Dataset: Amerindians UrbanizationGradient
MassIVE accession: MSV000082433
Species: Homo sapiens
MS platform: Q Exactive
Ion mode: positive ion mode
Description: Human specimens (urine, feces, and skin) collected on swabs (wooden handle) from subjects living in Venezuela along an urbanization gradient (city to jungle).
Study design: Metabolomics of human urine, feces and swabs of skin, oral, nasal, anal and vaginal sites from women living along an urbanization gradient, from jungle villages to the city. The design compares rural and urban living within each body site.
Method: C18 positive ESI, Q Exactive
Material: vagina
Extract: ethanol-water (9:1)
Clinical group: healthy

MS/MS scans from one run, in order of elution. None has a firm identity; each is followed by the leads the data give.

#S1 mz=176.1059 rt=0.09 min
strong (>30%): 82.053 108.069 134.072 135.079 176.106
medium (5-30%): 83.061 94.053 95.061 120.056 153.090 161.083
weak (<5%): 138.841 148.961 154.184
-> By mass alone: 120.056 C6H6N3+.

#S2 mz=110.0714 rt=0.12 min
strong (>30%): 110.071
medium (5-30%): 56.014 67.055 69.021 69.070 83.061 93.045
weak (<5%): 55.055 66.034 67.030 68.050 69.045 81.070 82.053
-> Ion C5H8N3+, likely [M+H]+ of C5H7N3; structure open.

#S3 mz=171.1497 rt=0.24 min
strong (>30%): 72.045 [C3H6NO+ loss of C6H13N] 83.086 [C6H11+ loss of C3H8N2O] 89.071 [C3H9N2O+ loss of C6H10] 171.150 [C9H19N2O+ (precursor)]
medium (5-30%): 55.055 [C4H7+] 57.070 [C4H9+] 69.070 [C5H9+] 71.050 [C4H7O+] 93.070 [C7H9+ loss of C2H10N2O] 97.101 [C7H13+ loss of C2H6N2O] 107.086 [C8H11+ loss of CH8N2O] 135.117 139.039
weak (<5%): 111.044
-> Tentatively 3-Cyclohexyl-1,1-dimethylurea, CN(C)C(=O)NC1CCCCC1 (C9H18N2O, [M+H]+). (p = 0.60).
Chance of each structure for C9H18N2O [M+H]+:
3-Cyclohexyl-1,1-dimethylurea, CN(C)C(=O)NC1CCCCC1, p=0.60
not listed, p=0.40

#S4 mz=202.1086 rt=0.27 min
strong (>30%): 161.083 [C8H9N4+ loss of C2H3N] 179.093
medium (5-30%): 86.060 202.109 [C10H12N5+ (precursor)]
weak (<5%): 52.968 80.066
-> Best ion formula, uncertain: C10H12N5+. (p = 0.59)

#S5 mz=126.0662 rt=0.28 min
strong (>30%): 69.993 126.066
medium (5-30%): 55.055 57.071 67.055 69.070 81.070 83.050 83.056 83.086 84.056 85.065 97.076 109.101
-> Ion formula C5H8N3O+; adduct and structure open. This scan alone may not settle the call.

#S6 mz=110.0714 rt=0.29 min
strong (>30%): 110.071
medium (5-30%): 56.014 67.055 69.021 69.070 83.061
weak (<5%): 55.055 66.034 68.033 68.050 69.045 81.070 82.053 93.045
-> Ion C5H8N3+, likely [M+H]+ of C5H7N3; structure open.

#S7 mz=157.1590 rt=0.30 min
strong (>30%): 55.055 [C4H7+] 69.070 [C5H9+ loss of C5H12O] 83.086 [C6H11+ loss of C4H10O] 97.065 97.101 [C7H13+ loss of C3H8O]
medium (5-30%): 57.034 [C3H5O+] 57.071 [C4H9+] 81.070 [C6H9+ loss of C4H12O] 93.070 95.086 [C7H11+ loss of C3H10O] 111.081 121.102 139.076 139.112
-> Ion C10H21O+, likely [M+H]+ of C10H20O; structure open. (p = 1.00)

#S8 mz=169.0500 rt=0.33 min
strong (>30%): 67.055 [C5H7+] 69.070 [C5H9+ loss of C3O4] 81.070 [C6H9+ loss of C2O4] 95.086 109.028 [C6H5O2+ loss of C2H4O2] 109.065 109.101 141.055 [C7H9O3+ loss of CO] 154.027 [C7H6O4+•] 169.050 [C8H9O4+ (precursor)]
medium (5-30%): 57.070 72.045 123.081 123.117
-> Ion C8H9O4+, likely [M+H]+ of C8H8O4; structure open. (p = 0.79).
Chance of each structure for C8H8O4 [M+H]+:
2,6-Dimethoxyquinone, COC1=CC(=O)C=C(OC)C1=O, p=0.22
4,5-dimethoxycyclohexa-3,5-diene-1,2-dione, COC1=CC(=O)C(=O)C=C1OC, p=0.20
2,5-Dimethoxy-1,4-benzoquinone, COC1=CC(=O)C(OC)=CC1=O, p=0.11
2,3-Dimethoxy-1,4-benzoquinone, COC1=C(OC)C(=O)C=CC1=O, p=0.06
3,5-dimethoxycyclohexa-3,5-diene-1,2-dione, COC1=CC(=O)C(=O)C(OC)=C1, p=0.04
not listed, p=0.37

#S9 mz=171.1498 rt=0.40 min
strong (>30%): 72.045 [C3H6NO+ loss of C6H13N] 83.086 [C6H11+ loss of C3H8N2O] 89.071 [C3H9N2O+ loss of C6H10] 171.150 [C9H19N2O+ (precursor)]
medium (5-30%): 55.055 [C4H7+] 69.070 [C5H9+] 81.070 [C6H9+ loss of C3H10N2O] 97.101 [C7H13+ loss of C2H6N2O] 107.086 [C8H11+ loss of CH8N2O] 111.044 135.116 139.039
weak (<5%): 57.070 [C4H9+] 155.034
-> Tentatively 3-Cyclohexyl-1,1-dimethylurea, CN(C)C(=O)NC1CCCCC1 (C9H18N2O, [M+H]+). (p = 0.59).
Chance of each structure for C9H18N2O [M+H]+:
3-Cyclohexyl-1,1-dimethylurea, CN(C)C(=O)NC1CCCCC1, p=0.59
not listed, p=0.41

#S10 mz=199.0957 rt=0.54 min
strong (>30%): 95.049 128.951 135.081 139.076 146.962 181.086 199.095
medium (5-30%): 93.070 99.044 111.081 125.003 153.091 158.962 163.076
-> Precursor loses H2O to 181.086, 2 H2O to 163.076, CH2O2 to 153.091, C2H4O2 to 139.076. By mass alone: 111.081 C7H11O+, 95.049 C6H7O+, 93.070 C7H9+.

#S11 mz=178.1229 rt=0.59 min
strong (>30%): 97.065 [C6H9O+ loss of C5H7N] 119.049 [C8H7O+ loss of C3H9N] 178.123 [C11H16NO+ (precursor)]
medium (5-30%): 58.066 [C3H8N+] 91.054 [C7H7+ loss of C4H9NO] 141.091
weak (<5%): 59.073 81.070 [C6H9+ loss of C5H7NO] 95.086 [C7H11+ loss of C4H5NO] 98.068 123.081 128.951 131.975 142.095
-> Tentatively trimethyl(phenacyl)azanium, C[N+](C)(C)CC(=O)c1ccccc1 (C11H16NO, [M]+). (p = 0.69).
Chance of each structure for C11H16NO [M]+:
trimethyl(phenacyl)azanium, C[N+](C)(C)CC(=O)c1ccccc1, p=0.69
not listed, p=0.31

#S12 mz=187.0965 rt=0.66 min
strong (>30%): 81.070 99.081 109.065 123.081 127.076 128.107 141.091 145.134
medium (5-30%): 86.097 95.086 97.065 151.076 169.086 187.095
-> Precursor loses H2O to 169.086, 2 H2O to 151.076, CH2O2 to 141.091, C2H4O2 to 127.076. By mass alone: 95.086 C7H11+, 81.070 C6H9+.

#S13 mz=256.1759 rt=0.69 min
strong (>30%): 89.060 [C4H9O2+] 133.086 215.059 239.149 [C10H23O6+ loss of NH3]
medium (5-30%): 84.960 140.068 177.112 [C8H17O4+ loss of C2H9NO2] 185.049 203.059 204.934 215.024 232.928 233.070 250.940
-> Tentatively pentaethylene glycol, OCCOCCOCCOCCOCCO (C10H22O6, [M+NH4]+). Likely class: Organooxygen compounds. (p = 0.53).
Chance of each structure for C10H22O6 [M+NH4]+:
pentaethylene glycol, OCCOCCOCCOCCOCCO, p=0.53
not listed, p=0.47

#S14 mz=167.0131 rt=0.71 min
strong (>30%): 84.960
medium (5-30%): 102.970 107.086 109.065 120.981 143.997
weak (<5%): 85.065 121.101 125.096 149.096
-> Reads as inorganic or metal-containing ion. (p = 0.80)

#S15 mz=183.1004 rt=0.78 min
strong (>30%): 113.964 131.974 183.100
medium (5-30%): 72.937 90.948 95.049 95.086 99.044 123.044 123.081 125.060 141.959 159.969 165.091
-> Best ion formula, uncertain: C10H15O3+. This scan alone may not settle the call. Much of the strong signal is not assigned to this ion.

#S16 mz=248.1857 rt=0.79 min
strong (>30%): 84.960 85.065 [C5H9O+] 107.086 [C8H11+] 109.065 [C7H9O+] 127.076 [C7H11O2+] 155.107 [C9H15O2+ loss of C3H11NO2] 167.107 [C10H15O2+ loss of C2H11NO2] 185.118 [C10H17O3+ loss of C2H9NO] 195.102 213.113
medium (5-30%): 121.101 192.911 203.022 207.063
-> Ion C12H26NO4+, likely [M+NH4]+ of C12H22O4; structure open. (p = 0.89)

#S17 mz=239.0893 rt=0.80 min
strong (>30%): 89.060 [C4H9O2+] 133.086 239.089 [C10H16NaO5+ (precursor)]
weak (<5%): 95.049 177.112 179.069 221.079 [C10H14NaO4+ loss of H2O]
-> Ion C10H16NaO5+, likely [M+Na]+ of C10H16O5; structure open. This scan alone may not settle the call. (p = 0.87)

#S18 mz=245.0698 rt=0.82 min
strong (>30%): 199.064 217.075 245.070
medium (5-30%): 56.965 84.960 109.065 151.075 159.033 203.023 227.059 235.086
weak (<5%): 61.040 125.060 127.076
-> Reads as metal adduct ion. (p = 0.85)

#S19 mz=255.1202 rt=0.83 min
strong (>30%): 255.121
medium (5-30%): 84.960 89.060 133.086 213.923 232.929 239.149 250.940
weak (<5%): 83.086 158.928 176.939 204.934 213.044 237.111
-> Ion C11H20NaO5+, likely [M+Na]+ of C11H20O5; structure open.

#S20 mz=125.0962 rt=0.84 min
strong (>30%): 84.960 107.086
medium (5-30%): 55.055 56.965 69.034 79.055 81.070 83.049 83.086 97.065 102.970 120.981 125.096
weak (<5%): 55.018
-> Best ion formula, uncertain: C8H13O+. May be an in-source fragment. Much of the strong signal is not assigned to this ion.

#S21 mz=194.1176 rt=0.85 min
strong (>30%): 135.044 [C8H7O2+ loss of C3H9N] 194.118 [C11H16NO2+ (precursor)]
medium (5-30%): 58.066 [C3H8N+] 89.060 109.959 118.047 135.080 138.066 141.970 170.974 176.107 [C11H14NO+ loss of H2O]
weak (<5%): 69.070 [C5H9+] 107.049 [C7H7O+ loss of C4H9NO] 153.055
-> Ion C11H16NO2+, likely [M+H]+ of C11H15NO2; structure open. (p = 0.81)

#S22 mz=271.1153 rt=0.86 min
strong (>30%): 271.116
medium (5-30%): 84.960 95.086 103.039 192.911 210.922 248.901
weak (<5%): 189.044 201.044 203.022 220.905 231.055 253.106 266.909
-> Best ion formula, uncertain: C11H20NaO6+. This scan alone may not settle the call.

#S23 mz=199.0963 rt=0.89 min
strong (>30%): 74.097 93.070 [C7H9+] 95.049 [C6H7O+] 99.044 [C5H7O2+] 111.081 [C7H11O+ loss of C3H4O3] 123.044 [C7H7O2+ loss of C3H8O2] 128.951 135.081 139.076 [C8H11O2+ loss of C2H4O2] 140.047 [C7H8O3+•] 146.962 153.091 [C9H13O2+ loss of CH2O2] 163.076 [C10H11O2+ loss of 2 H2O] 181.086 [C10H13O3+ loss of H2O]
-> Ion C10H15O4+, likely [M+H]+ of C10H14O4; structure open. (p = 0.83)

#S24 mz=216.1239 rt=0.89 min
strong (>30%): 71.050 [C4H7O+] 81.070 [C6H9+] 93.070 [C7H9+] 95.049 [C6H7O+] 99.044 [C5H7O2+] 109.065 [C7H9O+] 111.081 [C7H11O+] 135.080 139.075 [C8H11O2+ loss of C2H7NO2] 153.091 [C9H13O2+ loss of CH5NO2] 181.087 [C10H13O3+ loss of H2O + NH3] 189.044 199.097 [C10H15O4+ loss of NH3] 207.055
-> Ion C10H18NO4+, likely [M+NH4]+ of C10H14O4; structure open. This scan alone may not settle the call. (p = 0.85)

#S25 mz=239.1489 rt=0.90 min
strong (>30%): 89.060 [C4H9O2+ (*CCOCCO)] 133.086
medium (5-30%): 239.149 [C10H23O6+ (precursor)]
weak (<5%): 107.070
-> Likely pentaethylene glycol, OCCOCCOCCOCCOCCO (C10H22O6, [M+H]+). (p = 0.89).
Chance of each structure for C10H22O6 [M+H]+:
pentaethylene glycol, OCCOCCOCCOCCOCCO, p=0.89
not listed, p=0.11

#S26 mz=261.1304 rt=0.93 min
strong (>30%): 261.131 [C10H22NaO6+ (precursor)]
medium (5-30%): 107.086 [C8H11+] 125.096 143.107 [C8H15O2+] 171.086 180.091 243.032
weak (<5%): 69.034 [C4H5O+] 71.050 [C4H7O+] 85.065 [C5H9O+] 97.101 [C7H13+] 144.110 215.059 217.053
-> [M+Na]+ of C10H22O6; a weak lead is pentaethylene glycol, OCCOCCOCCOCCOCCO or something close to it. This ion alone may not settle the call. (p = 0.51)

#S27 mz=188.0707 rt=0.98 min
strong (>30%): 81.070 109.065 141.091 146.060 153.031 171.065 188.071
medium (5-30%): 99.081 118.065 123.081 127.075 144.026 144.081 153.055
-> Ion formula C11H10NO2+; adduct and structure open.

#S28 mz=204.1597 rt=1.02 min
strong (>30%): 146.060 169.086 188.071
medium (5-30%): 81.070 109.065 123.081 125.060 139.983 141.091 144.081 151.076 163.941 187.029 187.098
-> Best ion formula, uncertain: C10H22NO3+. This scan alone may not settle the call. Much of the strong signal is not assigned to this ion.

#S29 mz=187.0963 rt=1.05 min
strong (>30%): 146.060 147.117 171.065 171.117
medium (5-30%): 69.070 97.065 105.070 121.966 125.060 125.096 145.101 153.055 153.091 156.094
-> Ion C9H15O4+, likely [M+H]+ of C9H14O4; structure open. Much of the strong signal is not assigned to this ion.
